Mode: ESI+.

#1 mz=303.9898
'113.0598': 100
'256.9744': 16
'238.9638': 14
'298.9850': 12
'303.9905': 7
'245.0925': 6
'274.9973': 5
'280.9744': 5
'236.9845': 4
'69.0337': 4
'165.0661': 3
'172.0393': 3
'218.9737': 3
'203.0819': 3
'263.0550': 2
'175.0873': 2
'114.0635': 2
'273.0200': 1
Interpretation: Best ion formula, uncertain: C13H9Cl2NNaO2+. This ion alone may not settle the call. Elutes at 86 s.

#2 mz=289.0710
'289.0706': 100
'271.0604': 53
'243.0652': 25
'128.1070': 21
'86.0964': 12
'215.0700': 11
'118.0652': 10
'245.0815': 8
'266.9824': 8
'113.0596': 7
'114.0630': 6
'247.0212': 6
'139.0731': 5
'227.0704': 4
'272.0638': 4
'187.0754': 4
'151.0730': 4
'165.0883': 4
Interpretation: Mass differences fit H2O to 271.0604, CO2 to 245.0815, CH2O2 to 243.0652, C2H2O3 to 215.0700. Fragments with one fitting formula: 128.1070 C7H14NO+, 118.0652 C8H8N+, 86.0964 C5H12N+. Possible markers: 86.0964 (leucine or isoleucine immonium). No confident formula. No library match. Elutes at 86 s.

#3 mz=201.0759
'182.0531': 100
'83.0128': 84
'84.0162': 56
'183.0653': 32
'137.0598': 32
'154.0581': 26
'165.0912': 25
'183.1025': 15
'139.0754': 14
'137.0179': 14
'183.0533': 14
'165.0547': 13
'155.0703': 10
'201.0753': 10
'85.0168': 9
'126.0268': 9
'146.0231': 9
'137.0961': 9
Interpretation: Likely formula C9H12O5 ([M+H]+, ion C9H13O5+). Some main peaks are unassigned, so the spectrum may be mixed. Elutes at 84 s.

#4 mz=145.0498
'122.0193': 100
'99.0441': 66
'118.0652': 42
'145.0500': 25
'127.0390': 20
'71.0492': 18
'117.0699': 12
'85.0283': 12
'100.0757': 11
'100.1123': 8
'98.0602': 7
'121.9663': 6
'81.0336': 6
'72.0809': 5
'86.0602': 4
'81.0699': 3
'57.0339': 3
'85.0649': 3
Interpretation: Composition C6H9O4+; not identified further. Elutes at 86 s.

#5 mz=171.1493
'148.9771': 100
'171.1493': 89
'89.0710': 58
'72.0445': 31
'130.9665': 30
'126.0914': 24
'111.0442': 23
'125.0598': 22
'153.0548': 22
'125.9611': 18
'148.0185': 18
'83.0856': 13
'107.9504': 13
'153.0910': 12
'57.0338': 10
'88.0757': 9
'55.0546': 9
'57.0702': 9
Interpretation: Best ion formula, uncertain: C9H19N2O+. Elutes at 84 s.

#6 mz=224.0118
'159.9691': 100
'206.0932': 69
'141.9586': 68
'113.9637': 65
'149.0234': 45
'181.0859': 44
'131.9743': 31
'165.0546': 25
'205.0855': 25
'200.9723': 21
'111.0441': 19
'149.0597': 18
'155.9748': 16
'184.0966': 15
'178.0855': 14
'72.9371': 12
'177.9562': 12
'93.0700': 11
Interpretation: Probably not a sample metabolite as such: iron adduct ion, FeC7H10N3O2+. Elutes at 85 s.

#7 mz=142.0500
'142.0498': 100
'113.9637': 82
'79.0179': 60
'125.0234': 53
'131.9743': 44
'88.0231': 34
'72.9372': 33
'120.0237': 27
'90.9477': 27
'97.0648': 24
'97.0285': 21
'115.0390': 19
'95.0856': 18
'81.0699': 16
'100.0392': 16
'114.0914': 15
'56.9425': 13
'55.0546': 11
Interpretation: Composition C6H8NO3+; not identified further. A better scan would help confirm this. Elutes at 86 s.

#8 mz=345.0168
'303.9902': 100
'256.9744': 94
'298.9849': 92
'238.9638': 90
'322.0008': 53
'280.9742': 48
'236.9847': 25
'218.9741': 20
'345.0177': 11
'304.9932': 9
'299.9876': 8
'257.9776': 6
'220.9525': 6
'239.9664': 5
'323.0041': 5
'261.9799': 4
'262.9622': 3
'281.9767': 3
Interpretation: Reads as inorganic or metal-containing ion. Elutes at 84 s.

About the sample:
Organism: Alternaria
Mass spectrometer: Q Exactive
Material: fungal culture extract
Time: 3 weeks
Method: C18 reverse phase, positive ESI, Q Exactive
Extract: ethyl acetate
Dataset: Chemical and Genetic Fungal Diversity
Tags: LCMS, ALTERNARIA
